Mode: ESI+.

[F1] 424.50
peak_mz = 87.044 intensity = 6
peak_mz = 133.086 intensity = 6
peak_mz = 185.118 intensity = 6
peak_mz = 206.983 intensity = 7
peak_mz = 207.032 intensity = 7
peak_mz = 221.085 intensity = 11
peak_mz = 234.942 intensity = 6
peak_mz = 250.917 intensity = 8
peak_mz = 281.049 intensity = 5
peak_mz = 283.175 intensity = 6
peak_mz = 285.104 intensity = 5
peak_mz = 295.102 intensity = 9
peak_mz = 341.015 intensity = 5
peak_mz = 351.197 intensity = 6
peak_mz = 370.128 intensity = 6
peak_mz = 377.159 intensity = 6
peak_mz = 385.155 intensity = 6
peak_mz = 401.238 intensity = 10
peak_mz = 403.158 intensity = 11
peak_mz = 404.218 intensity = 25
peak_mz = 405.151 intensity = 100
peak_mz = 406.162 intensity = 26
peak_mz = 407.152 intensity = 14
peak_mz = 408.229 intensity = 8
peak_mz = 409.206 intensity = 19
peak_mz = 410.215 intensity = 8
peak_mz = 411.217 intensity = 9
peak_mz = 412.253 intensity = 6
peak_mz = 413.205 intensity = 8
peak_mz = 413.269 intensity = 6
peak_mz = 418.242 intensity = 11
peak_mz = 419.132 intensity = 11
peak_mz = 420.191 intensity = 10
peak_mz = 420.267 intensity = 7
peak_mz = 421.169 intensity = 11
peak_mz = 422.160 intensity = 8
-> Reads as siloxane background ion. This scan alone may not settle the call. Confidence 0.93. RT = 413 s

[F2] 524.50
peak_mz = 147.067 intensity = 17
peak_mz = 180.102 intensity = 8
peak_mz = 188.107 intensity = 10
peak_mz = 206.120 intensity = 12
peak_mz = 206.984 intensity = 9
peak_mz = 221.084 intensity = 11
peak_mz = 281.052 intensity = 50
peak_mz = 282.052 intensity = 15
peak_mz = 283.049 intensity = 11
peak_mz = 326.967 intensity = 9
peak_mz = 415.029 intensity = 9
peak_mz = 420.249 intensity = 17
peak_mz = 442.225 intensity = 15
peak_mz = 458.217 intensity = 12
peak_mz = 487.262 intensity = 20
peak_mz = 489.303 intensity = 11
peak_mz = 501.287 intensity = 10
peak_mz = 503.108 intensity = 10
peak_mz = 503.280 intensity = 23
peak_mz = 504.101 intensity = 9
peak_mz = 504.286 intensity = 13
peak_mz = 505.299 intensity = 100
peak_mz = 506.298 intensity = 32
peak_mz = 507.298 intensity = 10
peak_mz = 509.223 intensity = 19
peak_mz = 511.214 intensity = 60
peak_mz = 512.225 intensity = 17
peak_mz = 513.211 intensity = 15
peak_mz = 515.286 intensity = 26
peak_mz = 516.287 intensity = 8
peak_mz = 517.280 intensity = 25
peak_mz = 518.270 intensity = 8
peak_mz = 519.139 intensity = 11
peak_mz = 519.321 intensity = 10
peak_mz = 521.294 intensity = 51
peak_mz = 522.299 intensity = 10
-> Reads as siloxane background ion. This scan alone may not settle the call. Confidence 0.93. RT = 413 s

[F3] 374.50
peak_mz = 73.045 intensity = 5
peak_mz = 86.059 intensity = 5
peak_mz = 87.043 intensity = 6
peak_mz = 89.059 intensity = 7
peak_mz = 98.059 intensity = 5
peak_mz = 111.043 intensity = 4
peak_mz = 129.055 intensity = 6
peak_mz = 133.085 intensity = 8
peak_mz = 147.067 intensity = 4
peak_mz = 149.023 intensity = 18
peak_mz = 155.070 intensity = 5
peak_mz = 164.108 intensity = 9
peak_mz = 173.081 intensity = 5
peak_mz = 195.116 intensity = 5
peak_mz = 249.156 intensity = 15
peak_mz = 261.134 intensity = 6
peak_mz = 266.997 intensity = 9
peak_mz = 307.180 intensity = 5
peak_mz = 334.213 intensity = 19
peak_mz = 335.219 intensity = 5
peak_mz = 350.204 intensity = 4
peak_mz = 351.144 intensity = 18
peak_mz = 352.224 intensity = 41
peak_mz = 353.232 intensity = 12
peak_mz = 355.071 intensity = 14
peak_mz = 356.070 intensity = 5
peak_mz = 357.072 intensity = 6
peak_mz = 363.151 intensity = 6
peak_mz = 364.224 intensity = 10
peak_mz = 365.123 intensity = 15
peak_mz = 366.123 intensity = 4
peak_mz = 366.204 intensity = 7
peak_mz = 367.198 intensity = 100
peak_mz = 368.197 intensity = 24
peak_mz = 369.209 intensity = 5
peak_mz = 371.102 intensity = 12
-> Reads as siloxane background ion. This scan alone may not settle the call. Confidence 0.93. RT = 414 s

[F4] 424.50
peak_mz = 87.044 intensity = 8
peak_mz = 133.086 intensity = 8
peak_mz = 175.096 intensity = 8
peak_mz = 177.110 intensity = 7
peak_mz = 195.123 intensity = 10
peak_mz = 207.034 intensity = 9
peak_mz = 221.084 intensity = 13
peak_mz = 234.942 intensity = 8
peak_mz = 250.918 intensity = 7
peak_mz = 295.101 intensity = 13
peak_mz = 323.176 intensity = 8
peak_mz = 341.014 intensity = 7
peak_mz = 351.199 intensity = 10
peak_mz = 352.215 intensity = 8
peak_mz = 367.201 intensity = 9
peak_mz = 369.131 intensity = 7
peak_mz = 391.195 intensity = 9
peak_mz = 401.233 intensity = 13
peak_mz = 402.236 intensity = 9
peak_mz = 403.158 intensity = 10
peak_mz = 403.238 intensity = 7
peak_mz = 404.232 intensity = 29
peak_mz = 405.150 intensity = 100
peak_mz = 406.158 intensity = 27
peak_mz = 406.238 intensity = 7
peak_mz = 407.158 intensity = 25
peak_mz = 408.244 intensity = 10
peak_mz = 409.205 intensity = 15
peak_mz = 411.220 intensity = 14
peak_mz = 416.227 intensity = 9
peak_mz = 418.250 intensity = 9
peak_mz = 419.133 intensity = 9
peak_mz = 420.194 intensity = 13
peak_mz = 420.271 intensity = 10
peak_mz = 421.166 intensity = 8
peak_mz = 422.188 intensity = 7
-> Reads as siloxane background ion. This scan alone may not settle the call. Confidence 0.93. RT = 414 s

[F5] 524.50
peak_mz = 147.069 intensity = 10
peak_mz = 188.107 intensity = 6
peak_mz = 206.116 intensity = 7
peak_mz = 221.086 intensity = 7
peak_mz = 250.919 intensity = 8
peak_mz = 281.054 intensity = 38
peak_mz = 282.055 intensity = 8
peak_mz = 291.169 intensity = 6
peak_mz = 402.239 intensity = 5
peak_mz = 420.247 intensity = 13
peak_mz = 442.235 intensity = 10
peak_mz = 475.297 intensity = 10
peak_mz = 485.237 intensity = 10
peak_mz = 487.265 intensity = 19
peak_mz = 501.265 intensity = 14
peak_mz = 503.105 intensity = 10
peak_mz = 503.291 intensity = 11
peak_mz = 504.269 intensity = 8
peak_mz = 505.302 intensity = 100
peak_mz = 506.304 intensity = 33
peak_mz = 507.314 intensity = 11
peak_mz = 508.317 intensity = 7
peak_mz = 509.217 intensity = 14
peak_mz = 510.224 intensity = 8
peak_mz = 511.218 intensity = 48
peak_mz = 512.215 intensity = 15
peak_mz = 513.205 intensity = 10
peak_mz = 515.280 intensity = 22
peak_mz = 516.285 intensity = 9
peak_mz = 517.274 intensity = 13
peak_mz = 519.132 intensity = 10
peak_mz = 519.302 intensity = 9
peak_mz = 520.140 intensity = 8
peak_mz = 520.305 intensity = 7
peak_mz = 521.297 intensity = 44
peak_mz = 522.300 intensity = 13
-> Reads as siloxane background ion. This scan alone may not settle the call. Confidence 0.93. RT = 414 s

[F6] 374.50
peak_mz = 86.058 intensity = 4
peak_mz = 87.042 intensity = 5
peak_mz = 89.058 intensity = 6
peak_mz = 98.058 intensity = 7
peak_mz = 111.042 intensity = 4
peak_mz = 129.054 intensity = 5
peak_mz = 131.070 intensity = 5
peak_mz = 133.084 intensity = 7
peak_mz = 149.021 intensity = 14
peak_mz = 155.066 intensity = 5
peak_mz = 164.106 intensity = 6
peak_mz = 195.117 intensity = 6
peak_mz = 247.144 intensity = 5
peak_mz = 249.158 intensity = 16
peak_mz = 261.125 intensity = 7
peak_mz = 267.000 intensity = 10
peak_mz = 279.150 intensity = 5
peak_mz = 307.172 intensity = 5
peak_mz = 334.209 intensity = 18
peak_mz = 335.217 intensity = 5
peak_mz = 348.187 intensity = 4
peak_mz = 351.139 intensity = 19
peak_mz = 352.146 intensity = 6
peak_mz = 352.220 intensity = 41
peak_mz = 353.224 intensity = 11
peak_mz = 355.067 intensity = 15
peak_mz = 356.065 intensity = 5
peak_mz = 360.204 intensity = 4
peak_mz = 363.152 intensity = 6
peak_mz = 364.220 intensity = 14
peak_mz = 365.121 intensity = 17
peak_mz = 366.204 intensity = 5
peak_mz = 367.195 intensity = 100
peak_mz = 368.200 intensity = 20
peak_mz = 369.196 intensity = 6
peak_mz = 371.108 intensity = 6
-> Reads as siloxane background ion. This scan alone may not settle the call. Confidence 0.93. RT = 414 s

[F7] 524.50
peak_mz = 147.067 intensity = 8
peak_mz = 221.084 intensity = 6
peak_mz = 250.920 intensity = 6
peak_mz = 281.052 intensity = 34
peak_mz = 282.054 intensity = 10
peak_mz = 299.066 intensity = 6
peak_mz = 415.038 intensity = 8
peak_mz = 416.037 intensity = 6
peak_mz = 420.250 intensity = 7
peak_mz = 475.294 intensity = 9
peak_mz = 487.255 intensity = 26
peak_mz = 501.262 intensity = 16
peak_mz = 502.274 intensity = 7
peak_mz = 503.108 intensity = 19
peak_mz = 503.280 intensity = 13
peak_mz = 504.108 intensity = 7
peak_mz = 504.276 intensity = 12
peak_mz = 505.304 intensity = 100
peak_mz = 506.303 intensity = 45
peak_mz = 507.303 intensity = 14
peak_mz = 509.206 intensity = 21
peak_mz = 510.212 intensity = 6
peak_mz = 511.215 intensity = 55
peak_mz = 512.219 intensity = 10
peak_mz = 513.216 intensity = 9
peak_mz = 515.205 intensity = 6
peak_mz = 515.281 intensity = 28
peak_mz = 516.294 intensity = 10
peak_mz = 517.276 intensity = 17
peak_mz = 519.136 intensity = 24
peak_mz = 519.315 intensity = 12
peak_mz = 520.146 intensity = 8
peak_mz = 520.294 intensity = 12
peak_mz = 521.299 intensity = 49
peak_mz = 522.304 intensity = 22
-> Reads as siloxane background ion. This scan alone may not settle the call. Confidence 0.93. RT = 414 s

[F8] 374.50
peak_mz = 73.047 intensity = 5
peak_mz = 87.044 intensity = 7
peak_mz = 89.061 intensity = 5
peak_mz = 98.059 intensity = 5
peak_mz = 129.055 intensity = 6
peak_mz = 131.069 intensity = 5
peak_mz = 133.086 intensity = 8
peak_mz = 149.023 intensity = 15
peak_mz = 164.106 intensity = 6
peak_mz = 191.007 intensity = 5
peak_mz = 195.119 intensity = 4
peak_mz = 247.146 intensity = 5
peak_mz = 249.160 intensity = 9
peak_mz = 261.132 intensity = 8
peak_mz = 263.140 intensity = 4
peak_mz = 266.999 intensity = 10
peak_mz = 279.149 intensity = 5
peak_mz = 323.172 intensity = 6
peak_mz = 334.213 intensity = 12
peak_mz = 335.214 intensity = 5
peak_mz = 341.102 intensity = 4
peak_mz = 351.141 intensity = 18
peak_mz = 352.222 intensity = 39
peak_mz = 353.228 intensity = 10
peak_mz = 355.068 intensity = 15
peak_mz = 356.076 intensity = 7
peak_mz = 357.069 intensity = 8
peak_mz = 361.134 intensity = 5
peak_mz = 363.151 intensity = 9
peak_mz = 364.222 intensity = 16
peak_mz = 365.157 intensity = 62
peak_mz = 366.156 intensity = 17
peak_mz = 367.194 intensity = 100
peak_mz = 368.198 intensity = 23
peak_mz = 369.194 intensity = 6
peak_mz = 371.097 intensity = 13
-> Reads as siloxane background ion. This scan alone may not settle the call. Confidence 0.93. RT = 415 s

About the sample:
Source: Homo sapiens
Instrument: TripleTOF 5600+
Study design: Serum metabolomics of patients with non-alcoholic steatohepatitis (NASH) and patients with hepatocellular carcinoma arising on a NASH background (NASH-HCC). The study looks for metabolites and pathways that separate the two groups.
Sample: clinical group: NASH with hepatocellular carcinoma; material: serum; method: SWATH positive mode
Study: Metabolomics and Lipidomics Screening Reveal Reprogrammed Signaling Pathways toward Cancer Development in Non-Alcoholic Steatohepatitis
